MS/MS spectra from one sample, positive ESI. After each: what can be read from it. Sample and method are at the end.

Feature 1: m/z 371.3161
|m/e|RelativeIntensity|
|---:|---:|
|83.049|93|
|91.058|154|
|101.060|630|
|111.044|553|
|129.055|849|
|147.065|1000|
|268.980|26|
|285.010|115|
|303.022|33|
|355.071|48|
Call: Likely Di(2-ethylhexyl) adipate, CCCCC(CC)COC(=O)CCCCC(=O)OCC(CC)CCCC (C22H42O4, [M+H]+). Likely class: Fatty Acyls. (p = 0.75). RT 12.0 min.
Possible structures for C22H42O4 [M+H]+ (probability): Di(2-ethylhexyl) adipate, CCCCC(CC)COC(=O)CCCCC(=O)OCC(CC)CCCC: 75%; Dioctyl adipate, CCCCCCCCOC(=O)CCCCC(=O)OCCCCCCCC: 7%; not listed: 18%
Assigned peaks: m/z 83.049 C5H7O+; m/z 101.060 C5H9O2+; m/z 111.044 C6H7O2+; m/z 129.055 C6H9O3+; m/z 147.065 C6H11O4+

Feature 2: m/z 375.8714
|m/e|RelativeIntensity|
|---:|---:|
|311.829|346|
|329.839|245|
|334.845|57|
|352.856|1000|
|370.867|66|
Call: Reads as inorganic or metal-containing ion. (p = 0.80). RT 13.3 min.

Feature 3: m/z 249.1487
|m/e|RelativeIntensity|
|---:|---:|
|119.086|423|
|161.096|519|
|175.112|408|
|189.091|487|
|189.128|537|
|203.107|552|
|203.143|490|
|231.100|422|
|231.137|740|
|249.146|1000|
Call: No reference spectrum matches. Formula: undetermined. Mass differences fit CH2O2 to 203.143, C2H6O to 203.107, C2H4O2 to 189.128. By mass alone: 119.086 C9H11+. RT 14.0 min.

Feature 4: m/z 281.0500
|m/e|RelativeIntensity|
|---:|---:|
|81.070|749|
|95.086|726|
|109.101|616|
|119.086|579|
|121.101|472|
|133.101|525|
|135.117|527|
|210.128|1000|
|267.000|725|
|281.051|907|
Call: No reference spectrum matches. Formula: undetermined. By mass alone: 119.086 C9H11+, 95.086 C7H11+, 81.070 C6H9+. RT 11.3 min.

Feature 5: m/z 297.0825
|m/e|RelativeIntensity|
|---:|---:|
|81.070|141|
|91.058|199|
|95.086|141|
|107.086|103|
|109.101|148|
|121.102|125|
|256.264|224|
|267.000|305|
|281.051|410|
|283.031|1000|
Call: Reads as metal adduct ion. (p = 0.59). RT 11.3 min.

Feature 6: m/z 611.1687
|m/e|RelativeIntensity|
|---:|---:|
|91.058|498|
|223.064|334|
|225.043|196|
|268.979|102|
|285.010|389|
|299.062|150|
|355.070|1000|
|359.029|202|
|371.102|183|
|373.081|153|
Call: Reads as siloxane background ion. (p = 0.95). RT 11.6 min.

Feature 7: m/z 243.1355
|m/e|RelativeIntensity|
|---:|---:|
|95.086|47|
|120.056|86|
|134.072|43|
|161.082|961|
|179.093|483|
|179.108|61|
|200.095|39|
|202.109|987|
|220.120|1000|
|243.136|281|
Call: Ion formula C12H15N6+; adduct and structure open. Another ion of the same compound would help confirm this. (p = 0.97). RT 12.7 min.
Assigned peaks: m/z 95.086 C7H11+ (C5H4N6 lost); m/z 120.056 C6H6N3+ (C6H9N3 lost); m/z 134.072 C7H8N3+ (C5H7N3 lost); m/z 161.082 C8H9N4+ (C4H6N2 lost); m/z 202.109 C10H12N5+ (C2H3N lost); m/z 243.136 C12H15N6+ precursor

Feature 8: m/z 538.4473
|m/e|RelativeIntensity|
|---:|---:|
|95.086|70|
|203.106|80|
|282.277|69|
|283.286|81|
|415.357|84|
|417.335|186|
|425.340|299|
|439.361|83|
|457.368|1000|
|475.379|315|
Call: Tentative composition C32H60NO5+. (p = 0.88). RT 11.8 min.
Assigned peaks: m/z 95.086 C7H11+; m/z 203.106 C13H15O2+; m/z 457.368 C30H49O3+ (C2H11NO2 lost); m/z 475.379 C30H51O4+ (C2H9NO lost)

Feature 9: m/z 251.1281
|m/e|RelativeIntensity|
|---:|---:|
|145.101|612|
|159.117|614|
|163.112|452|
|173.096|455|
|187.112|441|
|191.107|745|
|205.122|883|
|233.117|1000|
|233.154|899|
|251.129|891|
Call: Ion C14H19O4+, likely [M+H]+ of C14H18O4; structure open. (p = 0.85). RT 13.9 min.
Assigned peaks: m/z 159.117 C12H15+ (C2H4O4 lost); m/z 163.112 C11H15O+ (C3H4O3 lost); m/z 173.096 C12H13O+ (C2H6O3 lost); m/z 187.112 C13H15O+ (CH2O2 + H2O lost); m/z 191.107 C12H15O2+ (C2H4O2 lost); m/z 205.122 C13H17O2+ (CH2O2 lost); m/z 233.117 C14H17O3+ (H2O lost); m/z 251.129 C14H19O4+ precursor

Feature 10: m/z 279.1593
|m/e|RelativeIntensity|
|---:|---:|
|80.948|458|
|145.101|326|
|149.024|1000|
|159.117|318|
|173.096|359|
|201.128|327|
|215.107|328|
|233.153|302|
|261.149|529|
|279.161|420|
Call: Ion C16H23O4+, likely [M+H]+ of C16H22O4; structure open. (p = 0.88). RT 14.6 min.
Assigned peaks: m/z 149.024 C8H5O3+ (C8H18O lost); m/z 159.117 C12H15+ (C4H8O4 lost); m/z 173.096 C12H13O+ (C4H10O3 lost); m/z 201.128 C14H17O+ (C2H6O3 lost); m/z 215.107 C14H15O2+ (C2H8O2 lost); m/z 233.153 C15H21O2+ (CH2O2 lost); m/z 261.149 C16H21O3+ (H2O lost); m/z 279.161 C16H23O4+ precursor

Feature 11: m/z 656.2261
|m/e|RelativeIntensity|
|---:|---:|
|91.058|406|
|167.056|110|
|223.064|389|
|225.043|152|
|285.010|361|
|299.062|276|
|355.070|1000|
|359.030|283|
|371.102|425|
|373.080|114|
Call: Reads as siloxane background ion. (p = 0.95). RT 11.6 min.

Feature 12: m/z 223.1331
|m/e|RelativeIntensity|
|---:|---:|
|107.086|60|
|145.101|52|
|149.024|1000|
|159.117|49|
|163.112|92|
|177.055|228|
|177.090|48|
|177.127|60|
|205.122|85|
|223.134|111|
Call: Ion C13H19O3+, likely [M+H]+ of C13H18O3; structure open. Much of the strong signal is not assigned to this ion. RT 13.4 min.

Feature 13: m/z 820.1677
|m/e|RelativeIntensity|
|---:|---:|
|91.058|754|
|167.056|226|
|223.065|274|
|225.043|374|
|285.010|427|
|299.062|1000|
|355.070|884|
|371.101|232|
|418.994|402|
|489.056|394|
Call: Reads as siloxane background ion. (p = 0.95). RT 12.8 min.

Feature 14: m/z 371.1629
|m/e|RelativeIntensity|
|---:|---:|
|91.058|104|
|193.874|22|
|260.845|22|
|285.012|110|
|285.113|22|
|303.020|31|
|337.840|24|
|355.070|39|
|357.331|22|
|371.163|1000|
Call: Reads as siloxane background ion. (p = 0.95). RT 13.0 min.

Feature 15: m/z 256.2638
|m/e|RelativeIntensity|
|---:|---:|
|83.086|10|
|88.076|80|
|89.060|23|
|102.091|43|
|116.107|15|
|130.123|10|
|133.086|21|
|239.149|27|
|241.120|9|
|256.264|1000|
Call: Tentatively Palmitamide, CCCCCCCCCCCCCCCC(N)=O or a related isomer (C16H33NO, [M+H]+). Likely class: Fatty Acyls. (p = 0.68). RT 11.2 min.
Possible structures for C16H33NO [M+H]+ (probability): Palmitamide, CCCCCCCCCCCCCCCC(N)=O: 68%; not listed: 32%
Assigned peaks: m/z 83.086 C6H11+ (C10H23NO lost); m/z 88.076 C4H10NO+ (C12H24 lost); m/z 102.091 C5H12NO+ (C11H22 lost); m/z 116.107 C6H14NO+ (C10H20 lost); m/z 130.123 C7H16NO+ (C9H18 lost); m/z 256.264 C16H34NO+ precursor

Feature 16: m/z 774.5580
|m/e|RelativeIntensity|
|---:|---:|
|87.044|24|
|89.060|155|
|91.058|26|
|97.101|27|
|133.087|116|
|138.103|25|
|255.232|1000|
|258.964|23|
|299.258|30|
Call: Likely CCCCCCCCCCCCCC(=O)OCCOCCOCCOCCOCCOCCOCCOCCOCCOCCOCCOCCO or a close isomer (C38H76O14, [M+NH4]+). (p = 0.71). RT 11.1 min.
Possible structures for C38H76O14 [M+NH4]+ (probability): CCCCCCCCCCCCCC(=O)OCCOCCOCCOCCOCCOCCOCCOCCOCCOCCOCCOCCO: 71%; not listed: 29%
Assigned peaks: m/z 89.060 C4H9O2+; m/z 133.087 C6H13O3+; m/z 255.232 C16H31O2+

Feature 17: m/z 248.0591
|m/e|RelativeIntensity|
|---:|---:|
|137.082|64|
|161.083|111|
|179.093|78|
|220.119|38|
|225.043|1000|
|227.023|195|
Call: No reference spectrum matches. Formula: undetermined. By mass alone: 161.083 C8H9N4+. RT 11.3 min.

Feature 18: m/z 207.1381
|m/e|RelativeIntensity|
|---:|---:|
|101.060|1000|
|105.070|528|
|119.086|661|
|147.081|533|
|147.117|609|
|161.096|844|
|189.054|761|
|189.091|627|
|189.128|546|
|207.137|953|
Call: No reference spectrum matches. Formula: undetermined. Mass differences fit H2O to 189.128, C2H6O to 161.096, C2H4O2 to 147.117. By mass alone: 147.117 C11H15+, 119.086 C9H11+, 105.070 C8H9+, 101.060 C5H9O2+. RT 14.3 min.

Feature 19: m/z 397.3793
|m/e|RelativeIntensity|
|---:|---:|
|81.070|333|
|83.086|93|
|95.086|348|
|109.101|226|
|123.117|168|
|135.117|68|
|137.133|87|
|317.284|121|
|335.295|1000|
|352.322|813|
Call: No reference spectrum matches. Formula candidates: C24H49N2O2+ (74% of fragment height). Mass differences fit C2H7N to 352.322. By mass alone: 137.133 C10H17+, 135.117 C10H15+, 123.117 C9H15+, 109.101 C8H13+, 95.086 C7H11+, 83.086 C6H11+, 81.070 C6H9+. RT 11.1 min.

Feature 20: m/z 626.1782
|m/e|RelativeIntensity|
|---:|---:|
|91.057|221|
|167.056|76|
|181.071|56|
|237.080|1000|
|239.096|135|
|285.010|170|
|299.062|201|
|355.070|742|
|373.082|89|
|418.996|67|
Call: Reads as siloxane background ion. (p = 0.95). RT 12.6 min.

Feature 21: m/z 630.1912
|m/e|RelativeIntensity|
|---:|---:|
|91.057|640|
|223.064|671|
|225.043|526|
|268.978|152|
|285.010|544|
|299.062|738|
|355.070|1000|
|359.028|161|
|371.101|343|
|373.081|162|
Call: Reads as siloxane background ion. (p = 0.95). RT 12.2 min.

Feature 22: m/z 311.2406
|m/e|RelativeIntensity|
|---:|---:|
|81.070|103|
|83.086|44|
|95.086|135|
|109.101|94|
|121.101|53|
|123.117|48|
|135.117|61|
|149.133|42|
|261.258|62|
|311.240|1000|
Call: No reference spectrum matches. Formula candidates: C19H35OS+ (100% of fragment height). By mass alone: 149.133 C11H17+, 135.117 C10H15+, 123.117 C9H15+, 121.101 C9H13+, 109.101 C8H13+, 95.086 C7H11+, 83.086 C6H11+, 81.070 C6H9+. RT 11.3 min.

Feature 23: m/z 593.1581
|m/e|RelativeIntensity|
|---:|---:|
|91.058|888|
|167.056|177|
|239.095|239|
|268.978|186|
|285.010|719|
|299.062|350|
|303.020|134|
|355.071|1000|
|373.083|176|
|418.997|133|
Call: Reads as siloxane background ion. (p = 0.95). RT 11.6 min.

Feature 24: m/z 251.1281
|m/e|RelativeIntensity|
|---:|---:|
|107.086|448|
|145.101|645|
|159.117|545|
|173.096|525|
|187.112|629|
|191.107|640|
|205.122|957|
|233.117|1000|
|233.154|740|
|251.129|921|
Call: Ion C14H19O4+, likely [M+H]+ of C14H18O4; structure open. (p = 0.85). RT 14.3 min.
Assigned peaks: m/z 107.086 C8H11+ (C6H8O4 lost); m/z 159.117 C12H15+ (C2H4O4 lost); m/z 173.096 C12H13O+ (C2H6O3 lost); m/z 187.112 C13H15O+ (CH2O2 + H2O lost); m/z 191.107 C12H15O2+ (C2H4O2 lost); m/z 205.122 C13H17O2+ (CH2O2 lost); m/z 233.117 C14H17O3+ (H2O lost); m/z 251.129 C14H19O4+ precursor

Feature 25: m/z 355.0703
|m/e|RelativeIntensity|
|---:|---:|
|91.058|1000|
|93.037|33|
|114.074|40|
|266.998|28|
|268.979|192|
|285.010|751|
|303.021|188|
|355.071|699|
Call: Reads as siloxane background ion. (p = 0.95). RT 11.2 min.

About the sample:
Source given for the study: environmental samples
Acquired on: Q Exactive
Study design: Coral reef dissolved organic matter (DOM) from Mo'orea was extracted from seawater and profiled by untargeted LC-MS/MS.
Setting: coral reef, Mo'orea
Method: Q Exactive LC-MS/MS, PPL extract
Material: seawater DOM (PPL extract)
Data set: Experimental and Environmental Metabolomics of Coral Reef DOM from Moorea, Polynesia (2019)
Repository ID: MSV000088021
